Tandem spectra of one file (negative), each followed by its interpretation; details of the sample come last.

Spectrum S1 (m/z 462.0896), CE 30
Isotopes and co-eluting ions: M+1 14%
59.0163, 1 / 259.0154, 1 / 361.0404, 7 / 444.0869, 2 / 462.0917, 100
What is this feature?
Best ion formula, uncertain: C14H24NO14S-. Confidence 0.78. Eluted at 316 s.
Candidates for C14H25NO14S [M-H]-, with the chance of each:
- 0.44 CC(=O)NC(C=O)C(O)C(OS(=O)(=O)OC(C=O)C(O)C(O)C(O)CO)C(O)CO
- 0.04 CC(=O)NC(C=O)C(O)C(OC1OC(CO)C(O)C(O)C1O)C(O)COS(=O)(=O)O (in silico)
- 0.52 not listed

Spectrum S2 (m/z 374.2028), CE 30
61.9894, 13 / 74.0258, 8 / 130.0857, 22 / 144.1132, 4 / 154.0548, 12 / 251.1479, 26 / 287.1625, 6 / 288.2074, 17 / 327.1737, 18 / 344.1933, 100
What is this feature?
Losses from the precursor: CH2O to 344.1933. By mass alone: 74.0258 C2H4NO2-. Eluted at 317 s.

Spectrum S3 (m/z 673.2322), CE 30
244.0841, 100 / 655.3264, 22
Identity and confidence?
Best ion formula, uncertain: C25H41N2O19-. This scan alone may not settle the call. Confidence 0.79. Eluted at 318 s.
Annotated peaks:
- 244.0841 = C10H14NO6-

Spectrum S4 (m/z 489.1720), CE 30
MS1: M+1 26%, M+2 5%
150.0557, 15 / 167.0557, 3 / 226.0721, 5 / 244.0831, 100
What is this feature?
Possibly a dimer of the ion at 244.0831. Formula candidates: C20H29N2O12- 0.50. Eluted at 318 s.

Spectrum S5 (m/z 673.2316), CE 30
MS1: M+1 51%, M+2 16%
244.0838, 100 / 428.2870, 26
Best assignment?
Best ion formula, uncertain: C25H41N2O19-. This scan alone may not settle the call. Confidence 0.79. Eluted at 318 s.
Annotated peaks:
- 244.0838 = C10H14NO6-

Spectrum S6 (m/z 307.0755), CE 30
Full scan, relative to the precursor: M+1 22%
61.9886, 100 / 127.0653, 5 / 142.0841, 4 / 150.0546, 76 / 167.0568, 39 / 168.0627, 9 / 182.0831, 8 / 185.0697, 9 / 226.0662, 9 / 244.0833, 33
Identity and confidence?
Formula candidates: C14H15N2O4S- 0.52. Assuming C14H15N2O4S-: fragment formulas: 182.0831 C9H12NO3-, 150.0546 C8H8NO2-. Eluted at 319 s.

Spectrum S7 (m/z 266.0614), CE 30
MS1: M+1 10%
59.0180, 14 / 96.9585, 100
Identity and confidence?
Best ion formula, uncertain: C10H13NNaO6-. Another ion of the same compound would help confirm this. Some main peaks are unassigned, so the spectrum may be mixed. Eluted at 319 s.

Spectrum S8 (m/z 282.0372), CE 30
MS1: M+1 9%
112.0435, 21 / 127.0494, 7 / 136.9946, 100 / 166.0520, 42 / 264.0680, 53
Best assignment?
Best ion formula, uncertain: C9H13ClNO7-. Another ion of the same compound would help confirm this. Eluted at 319 s.

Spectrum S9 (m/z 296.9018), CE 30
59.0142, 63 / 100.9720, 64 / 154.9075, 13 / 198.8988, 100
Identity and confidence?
Reads as inorganic or metal-containing ion. Confidence 0.80. The spectrum may be mixed. Eluted at 322 s.

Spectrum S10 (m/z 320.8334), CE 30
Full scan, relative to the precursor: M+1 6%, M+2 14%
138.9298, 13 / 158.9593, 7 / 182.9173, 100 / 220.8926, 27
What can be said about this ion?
Reads as inorganic or metal-containing ion. This scan alone may not settle the call. Confidence 0.78. Eluted at 322 s.

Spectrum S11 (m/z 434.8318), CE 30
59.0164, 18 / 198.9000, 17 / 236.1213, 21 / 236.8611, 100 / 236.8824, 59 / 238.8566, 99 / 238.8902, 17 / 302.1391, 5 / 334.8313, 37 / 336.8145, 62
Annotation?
Reads as inorganic or metal-containing ion. Confidence 0.80. Eluted at 323 s.

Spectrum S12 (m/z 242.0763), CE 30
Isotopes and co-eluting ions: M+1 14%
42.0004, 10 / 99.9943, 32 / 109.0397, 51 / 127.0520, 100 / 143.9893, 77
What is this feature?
Likely formula C9H13N3O5 ([M-H]-, ion C9H12N3O5-). This scan alone may not settle the call. Confidence 0.73. Eluted at 324 s.
Annotated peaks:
- 109.0397 = C5H5N2O-
- 127.0520 = C5H7N2O2-

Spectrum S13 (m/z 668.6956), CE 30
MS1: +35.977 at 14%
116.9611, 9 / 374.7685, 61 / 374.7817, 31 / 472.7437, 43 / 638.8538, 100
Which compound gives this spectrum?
Reads as inorganic or metal-containing ion. This scan alone may not settle the call. Confidence 0.78. Eluted at 324 s.

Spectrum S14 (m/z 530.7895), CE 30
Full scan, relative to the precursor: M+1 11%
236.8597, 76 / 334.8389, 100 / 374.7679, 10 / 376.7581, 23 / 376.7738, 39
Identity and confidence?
Reads as inorganic or metal-containing ion. This scan alone may not settle the call. Confidence 0.78. Eluted at 325 s.

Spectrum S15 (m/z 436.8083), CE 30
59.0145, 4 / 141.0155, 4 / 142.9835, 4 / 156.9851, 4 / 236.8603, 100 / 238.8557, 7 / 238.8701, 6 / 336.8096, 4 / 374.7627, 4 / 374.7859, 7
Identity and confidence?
Reads as inorganic or metal-containing ion. Confidence 0.80. Eluted at 325 s.

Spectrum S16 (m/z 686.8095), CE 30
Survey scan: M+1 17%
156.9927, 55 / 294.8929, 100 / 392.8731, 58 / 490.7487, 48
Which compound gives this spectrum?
Reads as inorganic or metal-containing ion. This scan alone may not settle the call. Confidence 0.78. Eluted at 326 s.

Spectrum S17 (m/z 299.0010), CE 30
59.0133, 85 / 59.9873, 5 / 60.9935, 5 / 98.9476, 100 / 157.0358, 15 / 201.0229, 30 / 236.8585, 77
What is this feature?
By mass alone: 59.0133 C2H3O2-. The spectrum may be mixed. Eluted at 326 s.

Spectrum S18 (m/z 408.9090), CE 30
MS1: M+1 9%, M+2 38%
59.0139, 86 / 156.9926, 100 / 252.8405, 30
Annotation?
Probably not a sample metabolite as such: salt cluster ion, C5H8O14SNa2K-. This scan alone may not settle the call. Confidence 0.79. Eluted at 326 s.

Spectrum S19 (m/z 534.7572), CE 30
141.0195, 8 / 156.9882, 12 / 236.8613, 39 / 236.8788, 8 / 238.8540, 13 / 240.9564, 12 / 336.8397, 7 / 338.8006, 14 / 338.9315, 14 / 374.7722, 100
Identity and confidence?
Reads as inorganic or metal-containing ion. Confidence 0.80. Eluted at 326 s.

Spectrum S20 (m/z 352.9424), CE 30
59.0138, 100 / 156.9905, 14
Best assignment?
Probably not a sample metabolite as such: salt cluster ion, C6H12O10PK2-. Confidence 0.93. The spectrum may be mixed. Eluted at 327 s.

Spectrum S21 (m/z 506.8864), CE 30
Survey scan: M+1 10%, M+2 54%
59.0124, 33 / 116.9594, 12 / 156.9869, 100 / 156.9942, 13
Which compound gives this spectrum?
Probably not a sample metabolite as such: salt cluster ion, C4H6O13F6P2Na3-. This scan alone may not settle the call. Confidence 0.76. Eluted at 327 s.

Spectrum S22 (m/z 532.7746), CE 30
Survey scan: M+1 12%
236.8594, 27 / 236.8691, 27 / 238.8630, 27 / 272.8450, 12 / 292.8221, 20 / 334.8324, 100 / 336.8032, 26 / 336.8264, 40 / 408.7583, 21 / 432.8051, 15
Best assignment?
Reads as inorganic or metal-containing ion. This scan alone may not settle the call. Confidence 0.78. Eluted at 327 s.

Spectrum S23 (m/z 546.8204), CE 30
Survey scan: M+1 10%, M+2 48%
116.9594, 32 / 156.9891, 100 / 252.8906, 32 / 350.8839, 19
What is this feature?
Reads as inorganic or metal-containing ion. Confidence 0.80. Eluted at 327 s.

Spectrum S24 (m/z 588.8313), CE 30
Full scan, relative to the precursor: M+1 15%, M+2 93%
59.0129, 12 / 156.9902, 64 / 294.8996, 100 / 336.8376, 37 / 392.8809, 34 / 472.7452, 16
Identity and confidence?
Probably not a sample metabolite as such: salt cluster ion, C8H7O14ClF3Na4K2-. Confidence 0.64. Eluted at 327 s.

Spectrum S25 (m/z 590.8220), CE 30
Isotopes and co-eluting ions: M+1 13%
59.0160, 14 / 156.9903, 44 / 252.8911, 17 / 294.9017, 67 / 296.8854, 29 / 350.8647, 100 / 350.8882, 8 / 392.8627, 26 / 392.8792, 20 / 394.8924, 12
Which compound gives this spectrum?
Reads as inorganic or metal-containing ion. Confidence 0.80. Eluted at 327 s.

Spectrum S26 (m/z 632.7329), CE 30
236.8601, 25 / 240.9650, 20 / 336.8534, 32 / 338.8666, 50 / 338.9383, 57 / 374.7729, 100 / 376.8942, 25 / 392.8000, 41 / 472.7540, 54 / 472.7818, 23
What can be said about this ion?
Reads as inorganic or metal-containing ion. This scan alone may not settle the call. Confidence 0.78. Eluted at 327 s.

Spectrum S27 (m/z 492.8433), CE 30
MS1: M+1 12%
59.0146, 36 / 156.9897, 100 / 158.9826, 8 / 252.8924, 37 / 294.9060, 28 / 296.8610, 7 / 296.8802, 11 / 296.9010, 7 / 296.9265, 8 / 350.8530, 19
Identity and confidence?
Reads as inorganic or metal-containing ion. Confidence 0.80. Eluted at 327 s.

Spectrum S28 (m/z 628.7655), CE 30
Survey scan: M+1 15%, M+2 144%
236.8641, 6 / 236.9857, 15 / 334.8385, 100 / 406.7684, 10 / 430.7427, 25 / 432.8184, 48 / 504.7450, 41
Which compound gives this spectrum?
Reads as inorganic or metal-containing ion. This scan alone may not settle the call. Confidence 0.78. Eluted at 328 s.

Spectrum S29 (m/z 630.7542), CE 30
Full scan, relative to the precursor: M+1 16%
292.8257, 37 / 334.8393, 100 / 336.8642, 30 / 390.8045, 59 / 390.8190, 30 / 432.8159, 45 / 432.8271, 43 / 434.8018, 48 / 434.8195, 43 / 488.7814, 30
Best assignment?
Reads as inorganic or metal-containing ion. Confidence 0.80. Eluted at 328 s.

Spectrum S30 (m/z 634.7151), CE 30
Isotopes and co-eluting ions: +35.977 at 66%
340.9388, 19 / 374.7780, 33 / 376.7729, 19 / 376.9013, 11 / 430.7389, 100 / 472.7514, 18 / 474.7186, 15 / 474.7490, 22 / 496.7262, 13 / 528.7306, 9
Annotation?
Reads as inorganic or metal-containing ion. Confidence 0.80. Eluted at 328 s.

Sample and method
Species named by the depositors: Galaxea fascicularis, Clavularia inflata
Acquired on: ABI Sciex 6600 TripleTOF
Study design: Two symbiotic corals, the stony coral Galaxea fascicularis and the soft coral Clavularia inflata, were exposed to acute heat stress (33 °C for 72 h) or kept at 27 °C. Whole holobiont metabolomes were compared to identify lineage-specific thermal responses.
Run details: material: whole coral holobiont; method: HILIC, negative mode; treatment: control (27 °C); time: 72 h; chromatography: HILIC; ACQUITY UPLC BEH Amide (100 x 2.1mm,1.7um)
Project: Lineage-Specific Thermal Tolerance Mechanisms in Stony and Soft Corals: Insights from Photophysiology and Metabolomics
